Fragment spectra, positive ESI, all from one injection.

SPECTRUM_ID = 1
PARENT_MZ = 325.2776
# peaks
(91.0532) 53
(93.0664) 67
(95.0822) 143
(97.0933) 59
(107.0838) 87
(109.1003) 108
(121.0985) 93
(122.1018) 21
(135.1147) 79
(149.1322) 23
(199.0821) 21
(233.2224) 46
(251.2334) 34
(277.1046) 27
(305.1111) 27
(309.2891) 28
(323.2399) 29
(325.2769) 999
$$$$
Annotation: Ion formula probably C20H37O3+. A better scan would help confirm this. Eluted at 306 s.

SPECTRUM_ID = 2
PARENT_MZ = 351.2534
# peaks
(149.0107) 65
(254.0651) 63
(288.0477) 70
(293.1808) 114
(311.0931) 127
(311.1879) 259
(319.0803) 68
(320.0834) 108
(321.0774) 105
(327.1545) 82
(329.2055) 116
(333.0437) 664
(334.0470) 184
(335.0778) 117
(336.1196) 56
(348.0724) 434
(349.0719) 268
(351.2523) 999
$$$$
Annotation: The ion is C19H36NaO4+. This ion alone may not settle the call. Much of the strong signal is not assigned to this ion. Eluted at 294 s.

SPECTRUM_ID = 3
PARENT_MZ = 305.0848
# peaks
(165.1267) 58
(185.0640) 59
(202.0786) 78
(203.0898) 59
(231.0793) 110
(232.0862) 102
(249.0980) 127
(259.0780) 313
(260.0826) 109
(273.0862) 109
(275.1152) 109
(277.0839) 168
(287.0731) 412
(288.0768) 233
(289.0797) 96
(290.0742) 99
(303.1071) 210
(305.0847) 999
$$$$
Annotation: Losses from the precursor: H2O to 287.0731, CH2O2 to 259.0780. No formula scored well. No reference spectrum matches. Eluted at 288 s.

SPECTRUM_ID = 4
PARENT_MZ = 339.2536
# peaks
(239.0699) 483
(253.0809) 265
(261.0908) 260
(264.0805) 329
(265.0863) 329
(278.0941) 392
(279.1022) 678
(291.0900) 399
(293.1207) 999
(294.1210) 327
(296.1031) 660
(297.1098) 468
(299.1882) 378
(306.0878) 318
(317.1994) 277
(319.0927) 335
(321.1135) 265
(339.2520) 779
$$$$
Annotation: The ion is C18H36NaO4+. This ion alone may not settle the call. Much of the strong signal is not assigned to this ion. Eluted at 297 s.

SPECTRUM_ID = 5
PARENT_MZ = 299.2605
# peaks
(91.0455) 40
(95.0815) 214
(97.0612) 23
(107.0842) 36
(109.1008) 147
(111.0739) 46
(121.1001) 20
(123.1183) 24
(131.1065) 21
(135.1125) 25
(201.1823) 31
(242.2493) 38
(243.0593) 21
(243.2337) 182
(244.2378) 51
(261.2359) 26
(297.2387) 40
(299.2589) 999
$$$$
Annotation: Ion formula probably C18H35O3+. Eluted at 293 s.

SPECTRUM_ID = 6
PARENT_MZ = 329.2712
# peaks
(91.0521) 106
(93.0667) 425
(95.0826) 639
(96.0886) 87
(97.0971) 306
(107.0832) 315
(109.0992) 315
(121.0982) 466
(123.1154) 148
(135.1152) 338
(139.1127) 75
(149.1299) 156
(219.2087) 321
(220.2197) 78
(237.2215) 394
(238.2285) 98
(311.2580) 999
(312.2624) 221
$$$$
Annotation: C19H37O4+; most likely C19H36O4 as [M+H]+. No structure assigned. Much of the strong signal is not assigned to this ion. Eluted at 290 s.

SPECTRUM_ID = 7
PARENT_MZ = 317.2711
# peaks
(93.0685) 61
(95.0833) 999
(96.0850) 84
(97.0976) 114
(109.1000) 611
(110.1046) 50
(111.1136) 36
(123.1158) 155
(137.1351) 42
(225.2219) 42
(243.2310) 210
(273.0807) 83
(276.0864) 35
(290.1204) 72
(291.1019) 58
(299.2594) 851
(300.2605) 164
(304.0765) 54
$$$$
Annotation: The ion is C18H37O4+. Class: Glycerolipids. (p = 1.00). Eluted at 297 s.
Peaks:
  299.2594 C18H35O3+
  243.2310 C15H31O2+
  225.2219 C15H29O+
  123.1158 C9H15+
  109.1000 C8H13+
  93.0685 C7H9+

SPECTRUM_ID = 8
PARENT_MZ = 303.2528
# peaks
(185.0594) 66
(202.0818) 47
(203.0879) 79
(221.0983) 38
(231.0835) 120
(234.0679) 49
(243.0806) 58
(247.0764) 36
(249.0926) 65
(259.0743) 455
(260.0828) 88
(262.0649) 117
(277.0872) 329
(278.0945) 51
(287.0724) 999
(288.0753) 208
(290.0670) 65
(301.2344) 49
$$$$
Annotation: Ion formula probably C17H35O4+. A better scan would help confirm this. Much of the strong signal is not assigned to this ion. Eluted at 285 s.

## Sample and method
Organism or sample type: Streptomyces sp. QL37
Mass spectrometer: microTOF LC
Preparation in this study: Culture extracts diluted 1:10 and analysed by microTOF LC-MS; media controls diluted 1:10 or 1:100.
Medium: R5 medium
Genotype: overexpression of lugOII under ermE promoter
Project: Streptomyces species QL37 standards
Keywords: standards, pure compounds
